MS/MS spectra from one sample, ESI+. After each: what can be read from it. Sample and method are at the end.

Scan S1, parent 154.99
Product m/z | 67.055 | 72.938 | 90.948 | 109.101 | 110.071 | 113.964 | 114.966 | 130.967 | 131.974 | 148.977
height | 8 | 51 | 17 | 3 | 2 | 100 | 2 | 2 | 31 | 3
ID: Reads as inorganic or metal-containing ion. tR 4.6 min.

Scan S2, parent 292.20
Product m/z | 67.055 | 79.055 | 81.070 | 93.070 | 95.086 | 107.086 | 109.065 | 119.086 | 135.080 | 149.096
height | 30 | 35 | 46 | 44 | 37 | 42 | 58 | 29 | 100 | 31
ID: By mass alone: 119.086 C9H11+, 107.086 C8H11+, 95.086 C7H11+, 93.070 C7H9+, 81.070 C6H9+, 79.055 C6H7+, 67.055 C5H7+. No formula scored well. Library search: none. tR 4.6 min.

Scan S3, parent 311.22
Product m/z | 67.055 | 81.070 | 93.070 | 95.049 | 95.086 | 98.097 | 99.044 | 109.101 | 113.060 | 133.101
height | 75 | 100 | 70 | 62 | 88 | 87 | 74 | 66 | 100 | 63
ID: By mass alone: 109.101 C8H13+, 98.097 C6H12N+, 95.086 C7H11+, 93.070 C7H9+, 81.070 C6H9+, 67.055 C5H7+. No formula scored well. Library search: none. tR 4.6 min.

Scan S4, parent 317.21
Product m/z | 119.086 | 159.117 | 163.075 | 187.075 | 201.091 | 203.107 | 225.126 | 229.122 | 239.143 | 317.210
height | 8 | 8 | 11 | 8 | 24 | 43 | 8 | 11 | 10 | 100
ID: By mass alone: 119.086 C9H11+. No formula scored well. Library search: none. tR 4.7 min.

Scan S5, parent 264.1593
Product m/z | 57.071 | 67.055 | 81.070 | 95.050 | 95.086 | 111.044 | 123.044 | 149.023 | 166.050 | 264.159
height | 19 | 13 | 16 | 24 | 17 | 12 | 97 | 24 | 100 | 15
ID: By mass alone: 95.086 C7H11+, 81.070 C6H9+, 67.055 C5H7+, 57.071 C4H9+. No formula scored well. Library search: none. tR 4.7 min.

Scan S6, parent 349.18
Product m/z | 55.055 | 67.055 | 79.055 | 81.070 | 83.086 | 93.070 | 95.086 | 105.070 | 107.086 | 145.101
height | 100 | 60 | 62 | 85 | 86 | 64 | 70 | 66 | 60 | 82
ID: By mass alone: 107.086 C8H11+, 105.070 C8H9+, 95.086 C7H11+, 93.070 C7H9+, 83.086 C6H11+, 81.070 C6H9+, 79.055 C6H7+, 67.055 C5H7+, 55.055 C4H7+. No formula scored well. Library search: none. tR 4.7 min.

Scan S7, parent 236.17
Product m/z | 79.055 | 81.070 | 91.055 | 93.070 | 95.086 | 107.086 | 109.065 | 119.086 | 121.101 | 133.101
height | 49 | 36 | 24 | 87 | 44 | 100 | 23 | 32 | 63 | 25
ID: No formula scored well. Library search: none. tR 4.7 min.

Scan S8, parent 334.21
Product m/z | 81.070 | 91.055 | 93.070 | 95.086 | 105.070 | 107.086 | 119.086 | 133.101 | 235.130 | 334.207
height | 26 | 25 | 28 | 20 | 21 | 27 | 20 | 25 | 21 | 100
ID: By mass alone: 119.086 C9H11+, 107.086 C8H11+, 105.070 C8H9+, 95.086 C7H11+, 93.070 C7H9+, 91.055 C7H7+, 81.070 C6H9+. No formula scored well. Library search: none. tR 4.7 min.

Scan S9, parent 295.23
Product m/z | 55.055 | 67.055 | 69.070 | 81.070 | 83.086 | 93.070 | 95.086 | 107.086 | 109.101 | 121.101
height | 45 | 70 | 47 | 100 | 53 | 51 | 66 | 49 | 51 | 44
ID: By mass alone: 95.086 C7H11+, 93.070 C7H9+, 83.086 C6H11+, 81.070 C6H9+, 69.070 C5H9+, 67.055 C5H7+, 55.055 C4H7+. No formula scored well. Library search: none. tR 4.7 min.

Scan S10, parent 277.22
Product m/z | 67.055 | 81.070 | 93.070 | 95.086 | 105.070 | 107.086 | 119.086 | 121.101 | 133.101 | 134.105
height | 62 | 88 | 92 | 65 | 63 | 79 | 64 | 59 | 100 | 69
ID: By mass alone: 67.055 C5H7+. No formula scored well. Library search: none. tR 4.7 min.

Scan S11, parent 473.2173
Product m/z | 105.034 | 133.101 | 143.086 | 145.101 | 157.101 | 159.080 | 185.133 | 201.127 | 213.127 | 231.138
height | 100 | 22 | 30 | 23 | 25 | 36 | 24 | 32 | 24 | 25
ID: By mass alone: 157.101 C12H13+, 143.086 C11H11+. No formula scored well. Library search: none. tR 4.8 min.

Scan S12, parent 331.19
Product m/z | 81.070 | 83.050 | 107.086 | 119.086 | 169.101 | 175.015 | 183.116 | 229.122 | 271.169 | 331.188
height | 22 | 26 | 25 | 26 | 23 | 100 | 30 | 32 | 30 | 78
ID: By mass alone: 119.086 C9H11+, 107.086 C8H11+, 81.070 C6H9+. No formula scored well. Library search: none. tR 4.8 min.

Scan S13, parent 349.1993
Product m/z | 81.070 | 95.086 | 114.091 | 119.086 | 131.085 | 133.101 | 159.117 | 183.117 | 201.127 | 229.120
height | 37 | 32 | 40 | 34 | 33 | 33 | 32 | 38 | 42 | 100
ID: By mass alone: 131.085 C10H11+, 119.086 C9H11+, 95.086 C7H11+, 81.070 C6H9+. No formula scored well. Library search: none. tR 4.8 min.

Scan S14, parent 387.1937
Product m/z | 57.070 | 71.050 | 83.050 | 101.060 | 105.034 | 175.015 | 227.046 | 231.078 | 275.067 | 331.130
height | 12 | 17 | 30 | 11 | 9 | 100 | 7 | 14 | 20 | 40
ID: By mass alone: 57.070 C4H9+. No formula scored well. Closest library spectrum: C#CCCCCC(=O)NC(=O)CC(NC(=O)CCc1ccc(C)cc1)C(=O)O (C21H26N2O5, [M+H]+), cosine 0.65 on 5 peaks; too weak to name it. tR 4.8 min.

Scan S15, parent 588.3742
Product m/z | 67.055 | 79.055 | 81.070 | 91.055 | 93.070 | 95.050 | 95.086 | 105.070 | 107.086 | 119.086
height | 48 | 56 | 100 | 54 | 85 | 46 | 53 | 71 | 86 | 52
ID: By mass alone: 119.086 C9H11+, 107.086 C8H11+, 105.070 C8H9+, 95.086 C7H11+, 93.070 C7H9+, 91.055 C7H7+, 81.070 C6H9+, 79.055 C6H7+, 67.055 C5H7+. No formula scored well. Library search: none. tR 4.9 min.

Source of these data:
Sample origin: Euphorbiaceae
MS platform: Q-Exactive Plus
Study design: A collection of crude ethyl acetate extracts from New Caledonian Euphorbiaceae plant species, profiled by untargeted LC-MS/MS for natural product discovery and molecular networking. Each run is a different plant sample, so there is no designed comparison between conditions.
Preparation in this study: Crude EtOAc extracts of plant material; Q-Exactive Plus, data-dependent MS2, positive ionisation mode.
Setting: New Caledonia
Material: plant crude extract
Method: Q-Exactive Plus, ddMS2, positive mode
Extract: ethyl acetate
Study: New Caledonian Euphorbiaceae part1
